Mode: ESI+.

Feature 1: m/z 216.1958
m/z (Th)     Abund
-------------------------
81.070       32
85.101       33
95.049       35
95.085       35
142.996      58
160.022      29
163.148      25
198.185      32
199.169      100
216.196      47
Ion C12H26NO2+, likely [M+H]+ of C12H25NO2; structure open. It comes off at 510 s.
Peak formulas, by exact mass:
81.070: C6H9+
85.101: C6H13+
95.049: C6H7O+
95.085: C7H11+
163.148: C12H19+ (2 H2O + NH3 lost)
198.185: C12H24NO+ (H2O lost)
199.169: C12H23O2+ (NH3 lost)
216.196: C12H26NO2+ (precursor)
Possible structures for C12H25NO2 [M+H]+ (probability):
NAE 10:0, CCCCCCCCCC(=O)NCCO (21%)
2-aminoethyl decanoate, CCCCCCCCCC(=O)OCCN (7%)
not listed (72%)

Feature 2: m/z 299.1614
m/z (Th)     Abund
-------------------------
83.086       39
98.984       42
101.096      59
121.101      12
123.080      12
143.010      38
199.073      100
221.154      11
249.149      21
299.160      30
[M+H]+ of C12H27O6P; probably Bis(2-butoxyethyl) hydrogen phosphate, CCCCOCCOP(=O)(O)OCCOCCCC or a near isomer. Likely class: Organic phosphoric acids and derivatives. It comes off at 492 s.
Peak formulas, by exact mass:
83.086: C6H11+
98.984: H4O4P+
101.096: C6H13O+
121.101: C9H13+
123.080: C8H11O+
143.010: C2H8O5P+
199.073: C6H16O5P+
299.160: C12H28O6P+ (precursor)
Possible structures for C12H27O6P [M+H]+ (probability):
Bis(2-butoxyethyl) hydrogen phosphate, CCCCOCCOP(=O)(O)OCCOCCCC (29%)
not listed (71%)

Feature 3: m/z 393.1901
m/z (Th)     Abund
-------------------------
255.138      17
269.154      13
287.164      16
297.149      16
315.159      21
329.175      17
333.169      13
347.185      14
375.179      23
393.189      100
Ion C21H29O7+, likely [M+H]+ of C21H28O7; structure open. It comes off at 475 s.
Peak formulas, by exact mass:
255.138: C17H19O2+
269.154: C18H21O2+
287.164: C18H23O3+
297.149: C19H21O3+ (C2H8O4 lost)
315.159: C19H23O4+ (C2H6O3 lost)
329.175: C20H25O4+ (CH2O2 + H2O lost)
333.169: C19H25O5+ (C2H4O2 lost)
347.185: C20H27O5+ (CH2O2 lost)
393.189: C21H29O7+ (precursor)

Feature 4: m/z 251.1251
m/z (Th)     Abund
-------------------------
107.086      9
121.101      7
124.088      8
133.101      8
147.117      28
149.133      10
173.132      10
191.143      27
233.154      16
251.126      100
Ion C12H20NaO4+, likely [M+Na]+ of C12H20O4; structure open. It comes off at 479 s.
Peak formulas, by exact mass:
107.086: C8H11+
121.101: C9H13+
133.101: C10H13+
147.117: C11H15+
149.133: C11H17+
251.126: C12H20NaO4+ (precursor)

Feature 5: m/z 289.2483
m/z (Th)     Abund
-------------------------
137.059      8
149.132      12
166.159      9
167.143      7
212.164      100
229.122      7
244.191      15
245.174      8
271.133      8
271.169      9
Ion formula probably C15H33N2O3+. It comes off at 502 s.
Peak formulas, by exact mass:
137.059: C8H9O2+
149.132: C11H17+
212.164: C12H22NO2+ (C3H11NO lost)
244.191: C13H26NO3+ (C2H7N lost)

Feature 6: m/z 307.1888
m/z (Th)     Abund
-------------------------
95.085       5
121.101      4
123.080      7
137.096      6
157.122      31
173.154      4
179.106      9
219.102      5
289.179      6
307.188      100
Neutral losses: H2O to 289.179. Fragments with one fitting formula: 173.154 C10H21O2+, 157.122 C9H17O2+, 137.096 C9H13O+, 123.080 C8H11O+, 121.101 C9H13+, 95.085 C7H11+. No formula scored well. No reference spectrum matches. It comes off at 533 s.

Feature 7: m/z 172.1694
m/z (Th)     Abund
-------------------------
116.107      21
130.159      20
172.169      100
Ion C10H22NO+, likely [M+H]+ of C10H21NO; structure open. Likely class: Carboxylic acids and derivatives. It comes off at 502 s.
Peak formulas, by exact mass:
116.107: C6H14NO+ (C4H8 lost)
130.159: C8H20N+ (C2H2O lost)
172.169: C10H22NO+ (precursor)
Possible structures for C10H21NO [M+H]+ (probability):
N,N-Dibutylacetamide, CCCCN(CCCC)C(C)=O (39%)
not listed (61%)

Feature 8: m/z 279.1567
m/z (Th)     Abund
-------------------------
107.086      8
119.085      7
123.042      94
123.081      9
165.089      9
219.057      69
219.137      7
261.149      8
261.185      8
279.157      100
Ion formula probably C14H24NaO4+. Another ion of the same compound would help confirm this. It comes off at 526 s.
Peak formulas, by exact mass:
107.086: C8H11+
119.085: C9H11+
123.042: C5H8NaO2+
123.081: C8H11O+
165.089: C8H14NaO2+
219.137: C14H19O2+ (H5NaO2 lost)
279.157: C14H24NaO4+ (precursor)

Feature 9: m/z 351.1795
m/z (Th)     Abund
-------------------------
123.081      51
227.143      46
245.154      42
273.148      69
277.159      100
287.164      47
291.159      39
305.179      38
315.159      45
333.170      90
Neutral losses: H2O to 333.170, 2 H2O to 315.159, C2H4O2 to 291.159, CH2O2 + H2O to 287.164. Fragments with one fitting formula: 123.081 C8H11O+. No formula scored well. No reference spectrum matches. It comes off at 487 s.

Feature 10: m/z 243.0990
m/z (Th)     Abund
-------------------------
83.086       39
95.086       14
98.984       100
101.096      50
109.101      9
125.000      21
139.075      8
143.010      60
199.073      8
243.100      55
Ion formula probably C8H20O6P+. It comes off at 491 s.
Peak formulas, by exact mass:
83.086: C6H11+
95.086: C7H11+
98.984: H4O4P+
101.096: C6H13O+
109.101: C8H13+
125.000: C2H6O4P+
139.075: C8H11O2+
143.010: C2H8O5P+
199.073: C6H16O5P+ (C2H4O lost)
243.100: C8H20O6P+ (precursor)
Possible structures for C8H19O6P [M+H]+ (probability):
2-butoxyethyl 2-hydroxyethyl hydrogen phosphate, CCCCOCCOP(=O)(O)OCCO (25%)
not listed (75%)

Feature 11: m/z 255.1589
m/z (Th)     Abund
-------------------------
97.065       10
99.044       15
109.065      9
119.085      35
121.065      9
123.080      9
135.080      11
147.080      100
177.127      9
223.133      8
Ion formula probably C14H23O4+. Some main peaks are unassigned, so the spectrum may be mixed. It comes off at 499 s.

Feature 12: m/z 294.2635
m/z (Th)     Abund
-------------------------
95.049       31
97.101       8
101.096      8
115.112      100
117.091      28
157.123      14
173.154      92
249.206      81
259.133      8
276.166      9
Ion C15H36NO4+, likely [M+NH4]+ of C15H32O4; structure open. It comes off at 485 s.
Peak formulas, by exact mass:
95.049: C6H7O+
97.101: C7H13+
101.096: C6H13O+
115.112: C7H15O+
117.091: C6H13O2+
157.123: C9H17O2+
249.206: C13H29O4+ (C2H7N lost)
Possible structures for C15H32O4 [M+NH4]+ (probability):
1-[2-[2-(2-ethoxypropoxy)propoxy]propoxy]butane, CCCCOCC(C)OCC(C)OCC(C)OCC (11%)
not listed (89%)

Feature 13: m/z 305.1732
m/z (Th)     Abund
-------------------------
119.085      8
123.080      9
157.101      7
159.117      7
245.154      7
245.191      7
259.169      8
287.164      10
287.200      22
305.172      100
Neutral losses: H2O to 287.164. Fragments with one fitting formula: 159.117 C12H15+, 157.101 C12H13+, 123.080 C8H11O+, 119.085 C9H11+. No formula scored well. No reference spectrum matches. It comes off at 525 s.

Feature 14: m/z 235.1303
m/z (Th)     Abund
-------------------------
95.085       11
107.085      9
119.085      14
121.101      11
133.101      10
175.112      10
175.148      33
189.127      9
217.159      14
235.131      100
Ion formula probably C12H20NaO3+. It comes off at 521 s.
Peak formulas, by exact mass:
95.085: C7H11+
107.085: C8H11+
119.085: C9H11+
121.101: C9H13+
133.101: C10H13+
175.112: C12H15O+ (H5NaO2 lost)
235.131: C12H20NaO3+ (precursor)

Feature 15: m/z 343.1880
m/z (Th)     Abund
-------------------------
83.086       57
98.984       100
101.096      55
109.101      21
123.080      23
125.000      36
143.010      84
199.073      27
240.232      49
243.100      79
Ion formula probably C17H23N6O2+. This spectrum alone may not be enough to confirm it. It comes off at 530 s.
Peak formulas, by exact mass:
83.086: C6H11+
101.096: C6H13O+
109.101: C8H13+
123.080: C8H11O+
199.073: C9H7N6+
243.100: C11H11N6O+
Possible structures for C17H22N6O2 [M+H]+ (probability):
NC(N)=NCCCC1NC(=O)C(Cc2c[nH]c3ccccc23)NC1=O (35%)
not listed (65%)

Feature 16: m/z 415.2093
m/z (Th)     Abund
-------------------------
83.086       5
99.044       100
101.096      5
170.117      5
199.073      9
Ion formula probably C22H32NaO6+. It comes off at 519 s.
Peak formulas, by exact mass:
83.086: C6H11+
99.044: C5H7O2+
101.096: C6H13O+
199.073: C11H12NaO2+

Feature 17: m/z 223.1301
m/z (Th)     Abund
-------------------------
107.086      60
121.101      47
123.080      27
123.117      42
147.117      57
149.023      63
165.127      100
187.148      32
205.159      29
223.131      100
Ion formula probably C11H20NaO3+. It comes off at 510 s.
Peak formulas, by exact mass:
107.086: C8H11+
121.101: C9H13+
123.080: C8H11O+
123.117: C9H15+
147.117: C11H15+ (H5NaO3 lost)
165.127: C11H17O+ (H3NaO2 lost)
223.131: C11H20NaO3+ (precursor)

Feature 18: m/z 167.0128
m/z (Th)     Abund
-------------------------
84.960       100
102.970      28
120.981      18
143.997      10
Reads as inorganic or metal-containing ion. It comes off at 525 s.

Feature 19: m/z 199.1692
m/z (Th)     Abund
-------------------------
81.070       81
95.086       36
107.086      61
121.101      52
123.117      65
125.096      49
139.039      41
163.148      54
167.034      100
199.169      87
Ion C12H23O2+, likely [M+H]+ of C12H22O2; structure open. It comes off at 524 s.
Peak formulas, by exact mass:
81.070: C6H9+
95.086: C7H11+
107.086: C8H11+ (C4H12O2 lost)
121.101: C9H13+ (C3H10O2 lost)
123.117: C9H15+ (C3H8O2 lost)
125.096: C8H13O+ (C4H10O lost)
163.148: C12H19+ (2 H2O lost)
199.169: C12H23O2+ (precursor)

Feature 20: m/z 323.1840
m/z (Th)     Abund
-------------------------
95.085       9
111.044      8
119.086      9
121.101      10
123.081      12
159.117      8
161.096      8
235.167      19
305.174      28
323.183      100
Ion formula probably C16H28NaO5+. It comes off at 486 s.
Peak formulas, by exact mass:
95.085: C7H11+
111.044: C6H7O2+
119.086: C9H11+
121.101: C9H13+
123.081: C8H11O+
159.117: C12H15+
161.096: C11H13O+
235.167: C13H24NaO2+ (C3H4O3 lost)
323.183: C16H28NaO5+ (precursor)

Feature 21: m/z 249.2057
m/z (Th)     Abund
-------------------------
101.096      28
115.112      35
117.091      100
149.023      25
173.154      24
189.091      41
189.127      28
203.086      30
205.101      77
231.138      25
Ion formula probably C13H29O4+. A better scan would help confirm this. It comes off at 476 s.

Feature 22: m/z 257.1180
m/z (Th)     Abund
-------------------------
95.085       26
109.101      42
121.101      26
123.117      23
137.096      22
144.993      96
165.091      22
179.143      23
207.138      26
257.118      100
Ion formula probably C11H22NaO3S+. It comes off at 533 s.
Peak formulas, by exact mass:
95.085: C7H11+
109.101: C8H13+
121.101: C9H13+
123.117: C9H15+
137.096: C9H13O+
144.993: C3H6NaO3S+
257.118: C11H22NaO3S+ (precursor)

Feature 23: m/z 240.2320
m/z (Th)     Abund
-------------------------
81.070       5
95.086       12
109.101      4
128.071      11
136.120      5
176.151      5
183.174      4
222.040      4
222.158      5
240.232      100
Ion formula probably C15H30NO+. It comes off at 517 s.

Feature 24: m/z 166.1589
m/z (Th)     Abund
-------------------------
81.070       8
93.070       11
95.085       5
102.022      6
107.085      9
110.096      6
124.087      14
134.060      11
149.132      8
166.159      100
Composition C11H20N+; not identified further. Possibly formed in the source. It comes off at 501 s.
Peak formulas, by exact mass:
81.070: C6H9+ (C5H11N lost)
93.070: C7H9+ (C4H11N lost)
95.085: C7H11+ (C4H9N lost)
107.085: C8H11+ (C3H9N lost)
110.096: C7H12N+ (C4H8 lost)
149.132: C11H17+ (NH3 lost)
166.159: C11H20N+ (precursor)

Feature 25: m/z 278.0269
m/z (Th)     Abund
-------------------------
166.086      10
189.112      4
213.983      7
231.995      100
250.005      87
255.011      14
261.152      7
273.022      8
Reads as metal adduct ion. It comes off at 507 s.

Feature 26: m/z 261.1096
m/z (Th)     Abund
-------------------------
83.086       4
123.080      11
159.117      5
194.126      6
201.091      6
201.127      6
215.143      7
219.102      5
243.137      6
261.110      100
Ion C13H18NaO4+, likely [M+Na]+ of C13H18O4; structure open. A better scan would help confirm this. It comes off at 506 s.
Peak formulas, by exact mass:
83.086: C6H11+
123.080: C8H11O+
159.117: C12H15+
201.091: C13H13O2+ (H5NaO2 lost)
219.102: C13H15O3+ (H3NaO lost)
261.110: C13H18NaO4+ (precursor)

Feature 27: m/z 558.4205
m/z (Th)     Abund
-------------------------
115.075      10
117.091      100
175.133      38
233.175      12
Tentatively PPG (9), CC(O)COC(C)COC(C)COC(C)COC(C)COC(C)COC(C)COC(C)COC(C)CO (C27H56O10, [M+NH4]+). Likely class: Organooxygen compounds. It comes off at 505 s.
Peak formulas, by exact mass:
115.075: C6H11O2+
117.091: C6H13O2+
175.133: C9H19O3+
233.175: C12H25O4+
Possible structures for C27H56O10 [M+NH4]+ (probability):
PPG (9), CC(O)COC(C)COC(C)COC(C)COC(C)COC(C)COC(C)COC(C)COC(C)CO (67%)
not listed (33%)

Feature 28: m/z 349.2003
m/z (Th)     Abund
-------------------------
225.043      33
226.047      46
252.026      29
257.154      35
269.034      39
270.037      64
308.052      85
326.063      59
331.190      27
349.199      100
Ion C20H29O5+, likely [M+H]+ of C20H28O5; structure open. Some main peaks are unassigned, so the spectrum may be mixed. It comes off at 535 s.

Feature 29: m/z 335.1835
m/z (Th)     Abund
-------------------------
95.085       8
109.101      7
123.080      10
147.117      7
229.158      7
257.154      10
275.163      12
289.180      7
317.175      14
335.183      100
Ion C17H28NaO5+, likely [M+Na]+ of C17H28O5; structure open. A better scan would help confirm this. It comes off at 532 s.
Peak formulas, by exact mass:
95.085: C7H11+
109.101: C8H13+
123.080: C8H11O+
147.117: C11H15+
229.158: C16H21O+
257.154: C17H21O2+ (H7NaO3 lost)
275.163: C17H23O3+ (H5NaO2 lost)
335.183: C17H28NaO5+ (precursor)

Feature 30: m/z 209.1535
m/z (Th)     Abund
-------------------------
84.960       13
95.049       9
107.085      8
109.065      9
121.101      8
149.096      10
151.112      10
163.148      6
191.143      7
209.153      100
Composition C13H21O2+; not identified further. It comes off at 503 s.
Peak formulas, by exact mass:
95.049: C6H7O+
107.085: C8H11+
109.065: C7H9O+
121.101: C9H13+ (C4H8O2 lost)
149.096: C10H13O+ (C3H8O lost)
151.112: C10H15O+ (C3H6O lost)
163.148: C12H19+ (CH2O2 lost)
191.143: C13H19O+ (H2O lost)
209.153: C13H21O2+ (precursor)

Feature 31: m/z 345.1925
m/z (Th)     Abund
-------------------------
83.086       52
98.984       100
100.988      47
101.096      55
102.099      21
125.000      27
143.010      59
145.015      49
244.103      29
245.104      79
Fragments with one fitting formula: 101.096 C6H13O+, 83.086 C6H11+. No formula scored well. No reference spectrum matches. It comes off at 491 s.

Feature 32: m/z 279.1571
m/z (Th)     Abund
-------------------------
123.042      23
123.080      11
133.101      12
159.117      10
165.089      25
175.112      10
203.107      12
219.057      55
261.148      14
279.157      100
Ion formula probably C14H24NaO4+. Another ion of the same compound would help confirm this. It comes off at 475 s.
Peak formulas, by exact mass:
123.042: C5H8NaO2+
123.080: C8H11O+
133.101: C10H13+
159.117: C12H15+
165.089: C8H14NaO2+
175.112: C12H15O+
279.157: C14H24NaO4+ (precursor)

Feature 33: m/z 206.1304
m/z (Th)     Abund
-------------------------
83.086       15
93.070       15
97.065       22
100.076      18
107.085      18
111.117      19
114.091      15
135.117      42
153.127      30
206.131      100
Ion formula probably C10H21ClNO+. It comes off at 515 s.
Peak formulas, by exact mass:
83.086: C6H11+
93.070: C7H9+
97.065: C6H9O+
100.076: C5H10NO+
107.085: C8H11+ (C2H10ClNO lost)
111.117: C8H15+ (C2H6ClNO lost)
114.091: C6H12NO+ (C4H9Cl lost)
206.131: C10H21ClNO+ (precursor)

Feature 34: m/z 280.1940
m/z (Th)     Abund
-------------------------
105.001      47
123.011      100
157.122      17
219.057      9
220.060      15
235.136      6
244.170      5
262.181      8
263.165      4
Ion C13H30NO3S+, likely [M+NH4]+ of C13H26O3S; structure open. It comes off at 530 s.
Peak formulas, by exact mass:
105.001: C3H5O2S+
123.011: C3H7O3S+
157.122: C9H17O2+
235.136: C11H23O3S+ (C2H7N lost)

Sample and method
Source given for the study: environmental samples
MS platform: Q Exactive
Study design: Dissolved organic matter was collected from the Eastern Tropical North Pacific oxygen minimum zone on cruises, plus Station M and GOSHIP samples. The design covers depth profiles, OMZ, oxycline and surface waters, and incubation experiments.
Extract: solid phase extraction (PPL), methanol
Material: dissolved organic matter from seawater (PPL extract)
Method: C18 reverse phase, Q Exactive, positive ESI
Data set: Lab ETNP 2017 and 2018
Accession: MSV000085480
